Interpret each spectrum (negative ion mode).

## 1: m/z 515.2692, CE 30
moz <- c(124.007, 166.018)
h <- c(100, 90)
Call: Ion formula probably C23H39N4O9-. This ion alone may not settle the call. The spectrum may be mixed. Elutes at 235 s.

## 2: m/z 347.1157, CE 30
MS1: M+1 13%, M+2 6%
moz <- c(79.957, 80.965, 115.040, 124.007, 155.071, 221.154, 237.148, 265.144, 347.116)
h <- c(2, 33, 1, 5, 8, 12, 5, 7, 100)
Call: Candidate ion formulas, none certain: C15H23O7S- 0.75. If right, neutral C15H24O7S, [M-H]-. Under C15H23O7S-: peaks explained: 265.144 C15H21O4-, 237.148 C14H21O3-, 221.154 C14H21O2-, 155.071 C8H11O3-, 115.040 C5H7O3-, 80.965 HO3S-. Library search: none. Elutes at 233 s.

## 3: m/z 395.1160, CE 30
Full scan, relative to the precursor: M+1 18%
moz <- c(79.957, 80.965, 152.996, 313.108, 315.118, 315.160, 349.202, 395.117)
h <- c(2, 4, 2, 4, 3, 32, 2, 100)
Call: Likely formula C19H24O7S ([M-H]-, ion C19H23O7S-). Confidence 0.81. Elutes at 236 s.
Fragment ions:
- 395.117: C19H23O7S- (precursor)
- 315.160: C19H23O4-
- 313.108: C18H17O5-
- 80.965: HO3S-

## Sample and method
Source: Mus musculus
Instrument: Thermo Orbitrap Exploris 120
Preparation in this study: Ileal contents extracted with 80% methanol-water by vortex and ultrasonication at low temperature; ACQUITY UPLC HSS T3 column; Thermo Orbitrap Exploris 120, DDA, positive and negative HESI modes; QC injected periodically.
Sample metadata: strain: C57BL/6J; treatment: saline control (gavage); extract: 80% methanol-water; material: ileal contents; time: 8 weeks; dose: 0 mg/kg
Study: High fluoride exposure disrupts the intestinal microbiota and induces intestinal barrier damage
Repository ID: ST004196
